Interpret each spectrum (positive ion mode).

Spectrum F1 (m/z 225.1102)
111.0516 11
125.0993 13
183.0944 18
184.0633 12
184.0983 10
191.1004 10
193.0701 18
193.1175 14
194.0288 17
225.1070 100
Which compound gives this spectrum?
Tentative composition C10H18NaO4+. A better scan would help confirm this. Elutes at 1.7 min.

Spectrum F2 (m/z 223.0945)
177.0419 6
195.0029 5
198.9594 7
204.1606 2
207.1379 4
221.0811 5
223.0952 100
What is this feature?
Tentative composition C10H16NaO4+. A better scan would help confirm this. Elutes at 1.8 min.

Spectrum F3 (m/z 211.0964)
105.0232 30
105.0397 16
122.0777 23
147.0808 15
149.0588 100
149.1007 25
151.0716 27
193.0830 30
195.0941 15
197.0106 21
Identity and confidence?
Tentative composition C11H15O4+. Elutes at 1.5 min.

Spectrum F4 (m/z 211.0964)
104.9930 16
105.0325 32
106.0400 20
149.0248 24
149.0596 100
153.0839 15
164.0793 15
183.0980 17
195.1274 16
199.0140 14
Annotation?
Ion C11H15O4+, likely [M+H]+ of C11H14O4; structure open. Elutes at 1.8 min.
Structure candidates for C11H14O4 [M+H]+, most likely first: 2-(2-Hydroxyethoxy)ethyl benzoate, O=C(OCCOCCO)c1ccccc1: 46%; something else: 54%
Annotated peaks: 105.0325 C7H5O+; 149.0248 C8H5O3+ (loss of C3H10O); 149.0596 C9H9O2+ (loss of C2H6O2)

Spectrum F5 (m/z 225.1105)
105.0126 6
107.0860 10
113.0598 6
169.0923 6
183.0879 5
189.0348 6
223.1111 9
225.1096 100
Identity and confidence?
Tentative composition C10H18NaO4+. A better scan would help confirm this. Elutes at 1.8 min.

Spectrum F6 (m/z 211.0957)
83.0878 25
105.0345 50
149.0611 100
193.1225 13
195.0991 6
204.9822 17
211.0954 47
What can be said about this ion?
Likely 2-(2-Hydroxyethoxy)ethyl benzoate, O=C(OCCOCCO)c1ccccc1 (C11H14O4, [M+H]+). Likely class: Benzene and substituted derivatives. A better scan would help confirm this. Elutes at 1.8 min.
Structure candidates for C11H14O4 [M+H]+, most likely first: 2-(2-Hydroxyethoxy)ethyl benzoate, O=C(OCCOCCO)c1ccccc1: 77%; something else: 23%
Annotated peaks: 105.0345 C7H5O+ benzoyl; 149.0611 C9H9O2+ (*CCOC(=O)c1ccccc1); 211.0954 precursor

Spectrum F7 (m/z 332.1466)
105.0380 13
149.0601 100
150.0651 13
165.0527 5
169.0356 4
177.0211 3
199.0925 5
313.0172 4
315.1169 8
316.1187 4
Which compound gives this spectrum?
[M+NH4]+ of C18H18O5; a weak lead is Diethylene glycol dibenzoate, O=C(OCCOCCOC(=O)c1ccccc1)c1ccccc1 or something close to it. Elutes at 0.9 min.
Structure candidates for C18H18O5 [M+NH4]+, most likely first: Diethylene glycol dibenzoate, O=C(OCCOCCOC(=O)c1ccccc1)c1ccccc1: 27%; something else: 73%
Annotated peaks: 149.0601 C9H9O2+; 165.0527 C9H9O3+; 316.1187 C17H18NO5+ (loss of CH4)

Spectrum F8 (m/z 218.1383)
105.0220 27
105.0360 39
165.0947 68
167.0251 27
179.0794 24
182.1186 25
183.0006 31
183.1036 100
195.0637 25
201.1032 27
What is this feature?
Ion formula C10H20NO4+; adduct and structure open. A better scan would help confirm this. Some main peaks are unassigned, so the spectrum may be mixed. Elutes at 1.9 min.

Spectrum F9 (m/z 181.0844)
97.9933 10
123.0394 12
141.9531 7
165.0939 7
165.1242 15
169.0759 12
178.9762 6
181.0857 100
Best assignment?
Tentative composition C10H13O3+. A better scan would help confirm this. Elutes at 1.1 min.

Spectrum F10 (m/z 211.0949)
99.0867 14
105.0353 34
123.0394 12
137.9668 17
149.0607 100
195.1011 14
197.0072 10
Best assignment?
Tentative composition C11H15O4+. Elutes at 1.9 min.
Structure candidates for C11H14O4 [M+H]+, most likely first: 2-(2-Hydroxyethoxy)ethyl benzoate, O=C(OCCOCCO)c1ccccc1: 46%; something else: 54%
Annotated peaks: 105.0353 C7H5O+; 149.0607 C9H9O2+ (loss of C2H6O2)

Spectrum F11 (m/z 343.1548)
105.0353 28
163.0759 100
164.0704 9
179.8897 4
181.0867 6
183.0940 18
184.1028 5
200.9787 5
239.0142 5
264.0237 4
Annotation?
Tentatively Di(propylene glycol) dibenzoate, CC(COCC(C)OC(=O)c1ccccc1)OC(=O)c1ccccc1 (C20H22O5, [M+H]+). Likely class: Benzene and substituted derivatives. Elutes at 1.9 min.
Structure candidates for C20H22O5 [M+H]+, most likely first: Di(propylene glycol) dibenzoate, CC(COCC(C)OC(=O)c1ccccc1)OC(=O)c1ccccc1: 56%; 2-(2-benzoyloxypropoxy)propyl benzoate, CC(COC(=O)c1ccccc1)OCC(C)OC(=O)c1ccccc1: 20%; 3-(3-benzoyloxypropoxy)propyl benzoate, O=C(OCCCOCCCOC(=O)c1ccccc1)c1ccccc1: 6%; 2-(1-benzoyloxypropan-2-yloxy)propyl benzoate, CC(COC(=O)c1ccccc1)OC(C)COC(=O)c1ccccc1: 6%; something else: 12%
Annotated peaks: 105.0353 C7H5O+; 163.0759 C10H11O2+; 181.0867 C10H13O3+

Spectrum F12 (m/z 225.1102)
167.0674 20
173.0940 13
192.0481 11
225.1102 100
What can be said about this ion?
Tentative composition C10H18NaO4+. A better scan would help confirm this. Elutes at 1.7 min.

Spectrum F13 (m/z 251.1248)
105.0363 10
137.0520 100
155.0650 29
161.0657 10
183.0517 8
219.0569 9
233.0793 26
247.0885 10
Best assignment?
Tentative composition C12H20NaO4+. This ion alone may not settle the call. Some main peaks are unassigned, so the spectrum may be mixed. Elutes at 1.9 min.

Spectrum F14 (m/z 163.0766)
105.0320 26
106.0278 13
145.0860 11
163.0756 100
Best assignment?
Ion C10H11O2+, likely [M+H]+ of C10H10O2; structure open. A better scan would help confirm this. Elutes at 2.0 min.
Structure candidates for C10H10O2 [M+H]+, most likely first: Allyl benzoate, C=CCOC(=O)c1ccccc1: 28%; Benzoylacetone, CC(=O)CC(=O)c1ccccc1: 8%; 1-(7-methoxycyclohepta-1,3,4,6-tetraen-1-yl)ethanone, COC1=CC=C=CC=C1C(C)=O: 5%; something else: 59%
Annotated peaks: 105.0320 C7H5O+ (loss of C3H6O); 163.0756 precursor

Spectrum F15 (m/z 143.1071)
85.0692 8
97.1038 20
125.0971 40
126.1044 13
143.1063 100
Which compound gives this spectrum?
Ion C8H15O2+, likely [M+H]+ of C8H14O2; structure open. Elutes at 1.8 min.
Structure candidates for C8H14O2 [M+H]+, most likely first: CCCC1CCCC(=O)O1: 30%; gamma-Octanolactone, CCCCC1CCC(=O)O1: 7%; 6,7-dimethyloxepan-2-one, CC1CCCC(=O)OC1C: 6%; something else: 57%
Annotated peaks: 125.0971 C8H13O+ (loss of H2O); 143.1063 precursor

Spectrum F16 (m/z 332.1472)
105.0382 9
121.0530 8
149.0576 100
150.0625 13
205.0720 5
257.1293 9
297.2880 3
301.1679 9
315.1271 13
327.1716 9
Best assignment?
Tentative composition C18H22NO5+. A better scan would help confirm this. Some main peaks are unassigned, so the spectrum may be mixed. Elutes at 1.4 min.

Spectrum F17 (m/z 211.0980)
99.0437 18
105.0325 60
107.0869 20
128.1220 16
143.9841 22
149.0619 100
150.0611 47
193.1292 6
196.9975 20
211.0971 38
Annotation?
Ion formula C11H15O4+; adduct and structure open. A better scan would help confirm this. Elutes at 1.6 min.

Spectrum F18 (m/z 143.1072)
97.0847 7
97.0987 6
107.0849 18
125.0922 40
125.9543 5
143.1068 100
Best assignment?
Ion C8H15O2+, likely [M+H]+ of C8H14O2; structure open. Elutes at 1.8 min.

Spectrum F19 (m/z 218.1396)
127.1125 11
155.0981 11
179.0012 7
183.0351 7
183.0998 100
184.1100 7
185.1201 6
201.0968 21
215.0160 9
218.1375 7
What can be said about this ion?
Ion C10H20NO4+, likely [M+NH4]+ of C10H16O4; structure open. A better scan would help confirm this. Elutes at 1.9 min.
Structure candidates for C10H16O4 [M+NH4]+, most likely first: 6,9-dioxo-decanoic acid, CC(=O)CCC(=O)CCCCC(=O)O: 29%; 2-[1-(carboxymethyl)cyclohexyl]acetic acid, O=C(O)CC1(CC(=O)O)CCCCC1: 4%; something else: 67%
Annotated peaks: 127.1125 C8H15O+ (loss of C2H5NO3); 183.0998 C10H15O3+ (loss of H2O + NH3); 218.1375 precursor

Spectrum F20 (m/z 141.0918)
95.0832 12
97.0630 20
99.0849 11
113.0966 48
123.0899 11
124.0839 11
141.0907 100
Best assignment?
Tentative composition C8H13O2+. Elutes at 1.7 min.
Structure candidates for C8H12O2 [M+H]+, most likely first: 3-acetylhex-2-enal, CCCC(=CC=O)C(C)=O: 20%; 1,3,3-trimethylcyclopropane-1,2-dicarbaldehyde, CC1(C)C(C=O)C1(C)C=O: 5%; 3,5,5-Trimethyl-1,2-cyclopentanedione, CC1CC(C)(C)C(=O)C1=O: 5%; 4,4,5-trimethylcyclopentane-1,3-dione, CC1C(=O)CC(=O)C1(C)C: 4%; 2,2,4,4-Tetramethylcyclobutanedione, CC1(C)C(=O)C(C)(C)C1=O: 3%; something else: 63%
Annotated peaks: 97.0630 C6H9O+ (loss of C2H4O); 113.0966 C7H13O+ (loss of CO); 141.0907 precursor

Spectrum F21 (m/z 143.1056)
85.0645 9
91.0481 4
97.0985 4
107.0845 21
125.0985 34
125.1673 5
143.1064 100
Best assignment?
Ion formula C8H15O2+; adduct and structure open. A better scan would help confirm this. Elutes at 1.2 min.

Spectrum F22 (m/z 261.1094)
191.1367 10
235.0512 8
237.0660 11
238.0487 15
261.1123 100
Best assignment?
Tentative composition C13H18NaO4+. This ion alone may not settle the call. Elutes at 1.0 min.

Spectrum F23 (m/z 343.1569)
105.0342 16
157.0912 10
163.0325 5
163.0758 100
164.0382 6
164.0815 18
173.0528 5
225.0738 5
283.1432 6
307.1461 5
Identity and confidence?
Tentatively Di(propylene glycol) dibenzoate, CC(COCC(C)OC(=O)c1ccccc1)OC(=O)c1ccccc1 (C20H22O5, [M+H]+). Likely class: Benzene and substituted derivatives. A better scan would help confirm this. Elutes at 0.9 min.
Structure candidates for C20H22O5 [M+H]+, most likely first: Di(propylene glycol) dibenzoate, CC(COCC(C)OC(=O)c1ccccc1)OC(=O)c1ccccc1: 56%; 2-(2-benzoyloxypropoxy)propyl benzoate, CC(COC(=O)c1ccccc1)OCC(C)OC(=O)c1ccccc1: 10%; 3-(3-benzoyloxypropoxy)propyl benzoate, O=C(OCCCOCCCOC(=O)c1ccccc1)c1ccccc1: 9%; 2-(1-benzoyloxypropan-2-yloxy)propyl benzoate, CC(COC(=O)c1ccccc1)OC(C)COC(=O)c1ccccc1: 8%; something else: 17%
Annotated peaks: 105.0342 C7H5O+; 163.0758 C10H11O2+; 225.0738 C11H13O5+

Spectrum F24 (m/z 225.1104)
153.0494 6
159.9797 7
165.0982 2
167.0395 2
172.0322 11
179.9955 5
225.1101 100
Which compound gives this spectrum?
Tentative composition C10H18NaO4+. A better scan would help confirm this. Elutes at 1.7 min.

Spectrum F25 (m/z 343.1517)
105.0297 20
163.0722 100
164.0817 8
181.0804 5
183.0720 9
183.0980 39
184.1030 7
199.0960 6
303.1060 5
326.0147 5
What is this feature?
Tentative composition C20H23O5+. A better scan would help confirm this. Some main peaks are unassigned, so the spectrum may be mixed. Elutes at 1.8 min.

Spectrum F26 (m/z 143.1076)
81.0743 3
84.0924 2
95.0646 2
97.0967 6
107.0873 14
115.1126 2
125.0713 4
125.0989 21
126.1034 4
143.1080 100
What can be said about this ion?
Ion formula C8H15O2+; adduct and structure open. A better scan would help confirm this. Elutes at 1.6 min.

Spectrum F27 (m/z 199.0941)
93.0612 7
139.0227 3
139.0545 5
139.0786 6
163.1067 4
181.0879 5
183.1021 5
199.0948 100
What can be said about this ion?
Tentative composition C10H15O4+. A better scan would help confirm this. Elutes at 1.9 min.

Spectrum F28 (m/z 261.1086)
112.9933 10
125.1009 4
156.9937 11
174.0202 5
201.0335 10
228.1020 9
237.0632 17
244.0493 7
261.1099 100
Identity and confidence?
Tentative composition C13H18NaO4+. This ion alone may not settle the call. Elutes at 0.9 min.

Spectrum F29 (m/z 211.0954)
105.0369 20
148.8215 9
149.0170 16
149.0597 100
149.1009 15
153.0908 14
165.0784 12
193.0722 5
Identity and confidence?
Likely 2-(2-Hydroxyethoxy)ethyl benzoate, O=C(OCCOCCO)c1ccccc1 (C11H14O4, [M+H]+). Elutes at 2.1 min.
Structure candidates for C11H14O4 [M+H]+, most likely first: 2-(2-Hydroxyethoxy)ethyl benzoate, O=C(OCCOCCO)c1ccccc1: 70%; something else: 30%
Annotated peaks: 149.0597 C9H9O2+ (*CCOC(=O)c1ccccc1); 153.0908 C9H13O2+ (loss of C2H2O2)

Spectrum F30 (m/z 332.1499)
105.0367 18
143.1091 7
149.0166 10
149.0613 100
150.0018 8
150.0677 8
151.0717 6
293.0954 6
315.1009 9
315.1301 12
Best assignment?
Ion formula C18H22NO5+; adduct and structure open. A better scan would help confirm this. Elutes at 1.4 min.
Structure candidates for C18H18O5 [M+NH4]+, most likely first: Diethylene glycol dibenzoate, O=C(OCCOCCOC(=O)c1ccccc1)c1ccccc1: 30%; something else: 70%
Annotated peaks: 149.0613 C9H9O2+

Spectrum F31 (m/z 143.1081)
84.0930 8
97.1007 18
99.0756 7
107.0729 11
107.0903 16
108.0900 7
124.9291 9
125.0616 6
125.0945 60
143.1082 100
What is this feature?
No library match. Formula: undetermined. Low-mass fragments fit 97.1007 C7H13+. Elutes at 1.8 min.

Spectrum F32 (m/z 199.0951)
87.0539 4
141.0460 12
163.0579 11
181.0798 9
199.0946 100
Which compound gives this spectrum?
Tentative composition C10H15O4+. A better scan would help confirm this. Elutes at 1.8 min.

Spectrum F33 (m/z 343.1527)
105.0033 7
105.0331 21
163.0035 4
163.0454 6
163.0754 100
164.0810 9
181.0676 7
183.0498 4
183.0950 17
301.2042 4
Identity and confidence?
Tentatively Di(propylene glycol) dibenzoate, CC(COCC(C)OC(=O)c1ccccc1)OC(=O)c1ccccc1 (C20H22O5, [M+H]+). Likely class: Benzene and substituted derivatives. Elutes at 1.9 min.
Structure candidates for C20H22O5 [M+H]+, most likely first: Di(propylene glycol) dibenzoate, CC(COCC(C)OC(=O)c1ccccc1)OC(=O)c1ccccc1: 55%; 2-(2-benzoyloxypropoxy)propyl benzoate, CC(COC(=O)c1ccccc1)OCC(C)OC(=O)c1ccccc1: 20%; 3-(3-benzoyloxypropoxy)propyl benzoate, O=C(OCCCOCCCOC(=O)c1ccccc1)c1ccccc1: 6%; 2-(1-benzoyloxypropan-2-yloxy)propyl benzoate, CC(COC(=O)c1ccccc1)OC(C)COC(=O)c1ccccc1: 6%; something else: 13%
Annotated peaks: 105.0331 C7H5O+; 163.0754 C10H11O2+

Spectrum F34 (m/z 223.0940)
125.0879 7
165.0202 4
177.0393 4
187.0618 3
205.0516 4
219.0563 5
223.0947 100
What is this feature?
Tentative composition C10H16NaO4+. A better scan would help confirm this. Elutes at 2.0 min.

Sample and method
Source given for the study: environmental samples
MS platform: maXis
Treatment: cadaver decomposition
Method: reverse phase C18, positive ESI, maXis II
Setting: semi-arid steppe facility
Material: soil swab near human cadaver
Study: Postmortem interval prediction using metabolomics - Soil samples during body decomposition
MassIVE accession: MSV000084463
